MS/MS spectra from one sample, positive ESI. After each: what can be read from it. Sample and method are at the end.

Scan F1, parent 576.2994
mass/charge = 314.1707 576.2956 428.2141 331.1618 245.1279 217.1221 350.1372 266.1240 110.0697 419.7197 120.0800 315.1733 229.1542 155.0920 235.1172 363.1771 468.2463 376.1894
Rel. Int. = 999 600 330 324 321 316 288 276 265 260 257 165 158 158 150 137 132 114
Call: Small ions: 120.0800 C8H10N+, 110.0697 C5H8N3+. Possible markers: 120.0800 (phenylalanine immonium), 110.0697 (histidine immonium). Elutes at 2.0 min.

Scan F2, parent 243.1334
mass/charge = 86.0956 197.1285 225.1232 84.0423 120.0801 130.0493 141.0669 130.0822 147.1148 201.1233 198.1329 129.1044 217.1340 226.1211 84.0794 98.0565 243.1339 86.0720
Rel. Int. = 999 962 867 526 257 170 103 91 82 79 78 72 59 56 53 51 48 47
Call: Composition C11H19N2O4+; not identified further. This scan alone may not settle the call. Elutes at 2.0 min.

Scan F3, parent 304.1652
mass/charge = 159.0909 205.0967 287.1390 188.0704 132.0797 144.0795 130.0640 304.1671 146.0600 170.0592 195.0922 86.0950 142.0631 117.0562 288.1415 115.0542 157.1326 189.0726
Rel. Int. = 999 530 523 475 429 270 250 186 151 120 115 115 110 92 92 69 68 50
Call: Fragments: 205.0967 C11H13N2O2+, 159.0909 C10H11N2+, 132.0797 C9H10N+. Tentatively tryptophylvaline, CC(C)C(NC(=O)C(N)Cc1c[nH]c2ccccc12)C(=O)O or a related isomer (C16H21N3O3, [M+H]+). Likely class: Carboxylic acids and derivatives. Estimated probability 0.57. Elutes at 2.0 min.
Candidates for C16H21N3O3 [M+H]+, with the chance of each: tryptophylvaline, CC(C)C(NC(=O)C(N)Cc1c[nH]c2ccccc12)C(=O)O 0.57; Val-trp, CC(C)C(N)C(=O)NC(Cc1c[nH]c2ccccc12)C(=O)O 0.11; something else 0.32

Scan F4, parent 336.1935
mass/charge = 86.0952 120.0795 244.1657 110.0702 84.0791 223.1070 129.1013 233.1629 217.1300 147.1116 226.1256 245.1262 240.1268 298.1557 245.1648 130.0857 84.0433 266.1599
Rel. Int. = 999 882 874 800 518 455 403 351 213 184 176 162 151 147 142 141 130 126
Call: Small ions: 147.1116 C6H15N2O2+, 130.0857 C6H12NO2+, 120.0795 C8H10N+, 110.0702 C5H8N3+, 86.0952 C5H12N+, 84.0433 C4H6NO+. Possible markers: 120.0795 (phenylalanine immonium), 110.0702 (histidine immonium), 86.0952 (leucine or isoleucine immonium). Formula candidates: C14H30N3O4S+ (77% of fragment height). Elutes at 2.0 min.

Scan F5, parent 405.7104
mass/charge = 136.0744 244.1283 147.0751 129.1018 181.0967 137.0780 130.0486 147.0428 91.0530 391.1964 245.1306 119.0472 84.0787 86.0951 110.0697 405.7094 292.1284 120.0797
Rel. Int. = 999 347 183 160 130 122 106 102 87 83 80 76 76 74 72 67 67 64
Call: Small ions: 147.0751 C5H11N2O3+, 130.0486 C5H8NO3+, 129.1018 C6H13N2O+, 120.0797 C8H10N+, 110.0697 C5H8N3+, 91.0530 C7H7+, 86.0951 C5H12N+. Elutes at 2.0 min.

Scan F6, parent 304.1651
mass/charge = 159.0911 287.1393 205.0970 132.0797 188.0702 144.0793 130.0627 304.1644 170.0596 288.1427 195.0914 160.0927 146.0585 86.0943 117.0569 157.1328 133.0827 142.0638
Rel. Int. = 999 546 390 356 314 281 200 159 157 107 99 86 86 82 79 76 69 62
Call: Tentatively tryptophylvaline, CC(C)C(NC(=O)C(N)Cc1c[nH]c2ccccc12)C(=O)O or a related isomer (C16H21N3O3, [M+H]+). Likely class: Carboxylic acids and derivatives. Estimated probability 0.57. Elutes at 2.0 min.
Candidates for C16H21N3O3 [M+H]+, with the chance of each: tryptophylvaline, CC(C)C(NC(=O)C(N)Cc1c[nH]c2ccccc12)C(=O)O 0.57; Val-trp, CC(C)C(N)C(=O)NC(Cc1c[nH]c2ccccc12)C(=O)O 0.11; something else 0.32

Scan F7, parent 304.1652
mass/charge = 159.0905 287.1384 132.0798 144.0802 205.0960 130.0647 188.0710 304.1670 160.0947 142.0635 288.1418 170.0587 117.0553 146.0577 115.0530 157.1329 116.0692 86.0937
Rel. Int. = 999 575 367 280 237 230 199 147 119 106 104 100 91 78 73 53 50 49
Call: Losses from the precursor: NH3 to 287.1384. Tentatively tryptophylvaline, CC(C)C(NC(=O)C(N)Cc1c[nH]c2ccccc12)C(=O)O or a related isomer (C16H21N3O3, [M+H]+). Likely class: Carboxylic acids and derivatives. Estimated probability 0.57. Elutes at 2.0 min.
Candidates for C16H21N3O3 [M+H]+, with the chance of each: tryptophylvaline, CC(C)C(NC(=O)C(N)Cc1c[nH]c2ccccc12)C(=O)O 0.57; Val-trp, CC(C)C(N)C(=O)NC(Cc1c[nH]c2ccccc12)C(=O)O 0.11; something else 0.32

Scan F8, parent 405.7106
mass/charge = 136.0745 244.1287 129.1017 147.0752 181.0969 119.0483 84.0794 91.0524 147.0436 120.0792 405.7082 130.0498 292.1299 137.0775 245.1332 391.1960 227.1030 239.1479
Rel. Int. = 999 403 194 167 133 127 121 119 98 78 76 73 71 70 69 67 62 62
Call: Small ions: 147.0752 C5H11N2O3+, 130.0498 C5H8NO3+, 129.1017 C6H13N2O+, 120.0792 C8H10N+, 84.0794 C5H10N+. Elutes at 2.0 min.

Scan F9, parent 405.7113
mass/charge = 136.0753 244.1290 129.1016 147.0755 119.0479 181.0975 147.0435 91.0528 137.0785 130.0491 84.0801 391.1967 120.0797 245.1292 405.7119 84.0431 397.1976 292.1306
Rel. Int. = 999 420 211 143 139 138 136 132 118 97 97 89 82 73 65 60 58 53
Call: Small ions: 136.0753 C8H10NO+, 130.0491 C5H8NO3+, 129.1016 C6H13N2O+, 120.0797 C8H10N+, 91.0528 C7H7+, 84.0801 C5H10N+, 84.0431 C4H6NO+. Possible markers: 136.0753 (tyrosine immonium). Elutes at 2.1 min.

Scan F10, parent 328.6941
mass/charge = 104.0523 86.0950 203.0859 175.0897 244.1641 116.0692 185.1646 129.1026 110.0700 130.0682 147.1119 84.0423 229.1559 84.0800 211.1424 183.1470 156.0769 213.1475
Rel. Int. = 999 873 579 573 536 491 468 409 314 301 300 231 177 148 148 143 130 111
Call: Small ions: 116.0692 C5H10NO2+, 110.0700 C5H8N3+, 86.0950 C5H12N+, 84.0800 C5H10N+. Possible markers: 110.0700 (histidine immonium), 86.0950 (leucine or isoleucine immonium). Elutes at 2.1 min.

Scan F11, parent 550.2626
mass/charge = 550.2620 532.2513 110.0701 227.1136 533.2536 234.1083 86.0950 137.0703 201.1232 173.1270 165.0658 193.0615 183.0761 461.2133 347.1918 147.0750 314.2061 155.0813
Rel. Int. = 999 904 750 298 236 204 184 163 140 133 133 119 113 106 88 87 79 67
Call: Losses from the precursor: H2O to 532.2513. Small ions: 147.0750 C5H11N2O3+, 110.0701 C5H8N3+, 86.0950 C5H12N+. Possible markers: 110.0701 (histidine immonium), 86.0950 (leucine or isoleucine immonium). Elutes at 2.1 min.

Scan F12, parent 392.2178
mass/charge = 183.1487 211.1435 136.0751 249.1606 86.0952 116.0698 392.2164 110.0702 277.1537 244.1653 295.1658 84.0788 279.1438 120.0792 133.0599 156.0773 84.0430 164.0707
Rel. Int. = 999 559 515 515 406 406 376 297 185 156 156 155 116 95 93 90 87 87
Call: Fragment formulas: 211.1435 C11H19N2O2+, 183.1487 C10H19N2O+, 136.0751 C8H10NO+. Tentatively Pro-Leu-Tyr, CC(C)CC(NC(=O)C1CCCN1)C(=O)NC(Cc1ccc(O)cc1)C(=O)O or a related isomer (C20H29N3O5, [M+H]+). Estimated probability 0.51. Elutes at 2.2 min.
Candidates for C20H29N3O5 [M+H]+, with the chance of each: Pro-Leu-Tyr, CC(C)CC(NC(=O)C1CCCN1)C(=O)NC(Cc1ccc(O)cc1)C(=O)O 0.13; Pro-Ile-Tyr, CCC(C)C(NC(=O)C1CCCN1)C(=O)NC(Cc1ccc(O)cc1)C(=O)O 0.07; something else 0.80

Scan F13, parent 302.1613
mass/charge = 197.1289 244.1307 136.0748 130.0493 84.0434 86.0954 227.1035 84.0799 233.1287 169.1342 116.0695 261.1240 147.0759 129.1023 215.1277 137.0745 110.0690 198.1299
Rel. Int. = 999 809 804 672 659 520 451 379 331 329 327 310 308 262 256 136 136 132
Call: Small ions: 129.1023 C6H13N2O+, 116.0695 C5H10NO2+, 86.0954 C5H12N+, 84.0799 C5H10N+, 84.0434 C4H6NO+. Possible markers: 86.0954 (leucine or isoleucine immonium), 84.0799 (lysine or pipecolate immonium), 84.0434 (glutamate or glutamine fragment). Elutes at 2.2 min.

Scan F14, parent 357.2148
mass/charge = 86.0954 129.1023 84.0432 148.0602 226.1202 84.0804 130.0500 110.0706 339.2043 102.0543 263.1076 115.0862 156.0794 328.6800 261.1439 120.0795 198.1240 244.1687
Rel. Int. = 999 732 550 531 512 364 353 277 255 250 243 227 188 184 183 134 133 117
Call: Fragments: 148.0602 C5H10NO4+, 129.1023 C6H13N2O+, 86.0954 C5H12N+, 84.0432 C4H6NO+. Ion C16H29N4O5+, likely [M+H]+ of C16H28N4O5; structure open. Estimated probability 0.83. Elutes at 2.2 min.

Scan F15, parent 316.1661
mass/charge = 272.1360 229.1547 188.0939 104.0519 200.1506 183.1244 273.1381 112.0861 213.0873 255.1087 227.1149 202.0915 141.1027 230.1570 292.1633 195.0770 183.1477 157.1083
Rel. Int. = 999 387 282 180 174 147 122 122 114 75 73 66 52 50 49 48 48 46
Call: Formula candidates: C17H22N3O3+ (75% of fragment height). Elutes at 2.2 min.

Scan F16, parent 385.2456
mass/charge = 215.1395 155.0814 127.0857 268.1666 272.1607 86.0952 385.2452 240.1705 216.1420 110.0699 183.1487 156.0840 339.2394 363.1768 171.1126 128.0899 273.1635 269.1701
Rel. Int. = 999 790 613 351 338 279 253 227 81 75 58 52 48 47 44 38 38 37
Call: Ion C18H33N4O5+, likely [M+H]+ of C18H32N4O5; structure open. Estimated probability 0.96. Elutes at 2.3 min.
Candidates for C18H32N4O5 [M+H]+, with the chance of each: CCC(C)C(N)C(=O)NCC(=O)N1CCCC1C(=O)NC(C(=O)O)C(C)C (in silico) 0.11; CC(C)CC(N)C(=O)NCC(=O)N1CCCC1C(=O)NC(C(=O)O)C(C)C (in silico) 0.11; something else 0.78

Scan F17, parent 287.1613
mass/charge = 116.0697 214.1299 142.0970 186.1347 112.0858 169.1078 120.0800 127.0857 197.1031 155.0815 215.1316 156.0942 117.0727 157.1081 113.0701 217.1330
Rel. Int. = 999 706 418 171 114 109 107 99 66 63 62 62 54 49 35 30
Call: Small ions: 120.0800 C8H10N+, 112.0858 C5H10N3+. Elutes at 2.3 min.

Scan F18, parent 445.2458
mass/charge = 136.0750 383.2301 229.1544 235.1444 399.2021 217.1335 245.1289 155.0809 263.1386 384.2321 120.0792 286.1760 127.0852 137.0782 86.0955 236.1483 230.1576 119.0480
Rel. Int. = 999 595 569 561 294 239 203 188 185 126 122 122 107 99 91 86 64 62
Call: Losses from the precursor: C2H6O to 399.2021. Small ions: 136.0750 C8H10NO+, 120.0792 C8H10N+, 86.0955 C5H12N+. Possible markers: 136.0750 (tyrosine immonium). Elutes at 2.8 min.

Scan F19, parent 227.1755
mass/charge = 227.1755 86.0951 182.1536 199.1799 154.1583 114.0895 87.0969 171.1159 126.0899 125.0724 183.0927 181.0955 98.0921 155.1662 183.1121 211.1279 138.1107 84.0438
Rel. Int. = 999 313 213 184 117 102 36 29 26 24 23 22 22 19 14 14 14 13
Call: Losses from the precursor: CO to 199.1799, CH3NO to 182.1536. Formula candidates: C12H23N2O2+ (66% of fragment height). Assuming C12H23N2O2+: fragments: 199.1799 C11H23N2O+, 182.1536 C11H20NO+, 154.1583 C10H20N+, 86.0951 C5H12N+. Elutes at 2.8 min.

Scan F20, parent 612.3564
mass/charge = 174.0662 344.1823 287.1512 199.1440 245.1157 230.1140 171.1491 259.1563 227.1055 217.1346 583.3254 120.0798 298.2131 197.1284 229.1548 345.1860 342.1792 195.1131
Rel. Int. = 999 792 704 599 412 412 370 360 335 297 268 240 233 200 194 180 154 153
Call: Small ions: 120.0798 C8H10N+. Possible markers: 120.0798 (phenylalanine immonium). Elutes at 2.9 min.

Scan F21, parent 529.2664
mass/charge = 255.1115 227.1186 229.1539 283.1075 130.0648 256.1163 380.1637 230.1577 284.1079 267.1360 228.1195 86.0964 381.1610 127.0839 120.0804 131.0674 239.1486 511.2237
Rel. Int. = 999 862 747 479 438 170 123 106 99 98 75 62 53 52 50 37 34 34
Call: Small ions: 130.0648 C9H8N+, 120.0804 C8H10N+, 86.0964 C5H12N+. Possible markers: 130.0648 (indole methylene). Elutes at 3.0 min.

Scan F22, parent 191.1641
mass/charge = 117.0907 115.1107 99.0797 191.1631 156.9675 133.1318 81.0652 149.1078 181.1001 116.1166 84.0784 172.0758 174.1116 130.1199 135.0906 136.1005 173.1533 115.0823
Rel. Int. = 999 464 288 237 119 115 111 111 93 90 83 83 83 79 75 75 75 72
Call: Peaks explained: 117.0907 C6H13O2+, 115.1107 C7H15O+. Ion C10H23O3+, likely [M+H]+ of C10H22O3; structure open. Estimated probability 0.77. Elutes at 3.0 min.
Candidates for C10H22O3 [M+H]+, with the chance of each: 1-(1-butoxypropan-2-yloxy)propan-2-ol, CCCCOCC(C)OCC(C)O 0.09; 2,2-bis(ethoxymethyl)butan-1-ol, CCOCC(CC)(CO)COCC 0.03; 1,1-diethoxy-4-methylpentan-2-ol, CCOC(OCC)C(O)CC(C)C 0.03; something else 0.85

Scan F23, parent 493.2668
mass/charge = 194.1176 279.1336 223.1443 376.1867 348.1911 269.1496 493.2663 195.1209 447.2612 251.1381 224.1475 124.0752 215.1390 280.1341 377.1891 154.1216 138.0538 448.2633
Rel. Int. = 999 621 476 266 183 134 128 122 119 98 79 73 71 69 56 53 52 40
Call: Losses from the precursor: CH2O2 to 447.2612. Ion C24H37N4O7+, likely [M+H]+ of C24H36N4O7; structure open. Elutes at 3.1 min.

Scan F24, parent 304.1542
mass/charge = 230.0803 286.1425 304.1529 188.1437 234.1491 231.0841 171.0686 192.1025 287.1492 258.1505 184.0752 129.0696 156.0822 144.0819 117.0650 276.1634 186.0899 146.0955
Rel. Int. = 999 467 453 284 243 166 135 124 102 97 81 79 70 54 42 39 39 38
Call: Losses from the precursor: H2O to 286.1425. Tentative composition C17H22NO4+. This scan alone may not settle the call. Estimated probability 0.87. Elutes at 3.1 min.
Candidates, with the chance of each: Hydromorphinol, CN1CCC23c4c5ccc(O)c4OC2C(O)CCC3(O)C1C5 as [M+H]+ 0.10; CCCCOC=c1cc2c(cc1CC)=C(O)C(C(=O)O)=CN2 as [M+H]+ 0.05; CCc1cc2c(cc1=COCC(C)C)NC=C(C(=O)O)C=2O as [M+H]+ 0.04; Balfourodinium, COC1=C2CC(C(C)(C)O)[O+]=C2N(C)c2c(OC)cccc21 as [M]+ 0.03; something else 0.78

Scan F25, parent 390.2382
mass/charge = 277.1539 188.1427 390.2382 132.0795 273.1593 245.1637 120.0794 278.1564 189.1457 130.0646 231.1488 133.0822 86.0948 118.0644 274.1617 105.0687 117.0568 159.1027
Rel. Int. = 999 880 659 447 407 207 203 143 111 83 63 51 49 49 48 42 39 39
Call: Tentative composition C21H32N3O4+. Estimated probability 0.78. Elutes at 3.1 min.

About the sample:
Organism listed for the study: Escherichia coli
Instrument: maXis 4G
Preparation in this study: Culture supernatants from TSB overnight cultures at 37 C, solid-phase extraction (Oasis HLB, methanol elution); reverse-phase C18 UHPLC, positive-mode qTOF MS/MS (Bruker), 13 min gradient.
Extract: solid-phase extraction, methanol eluate
Medium: tryptic soy broth
Material: culture supernatant
Data set: AMG Bloom Attack
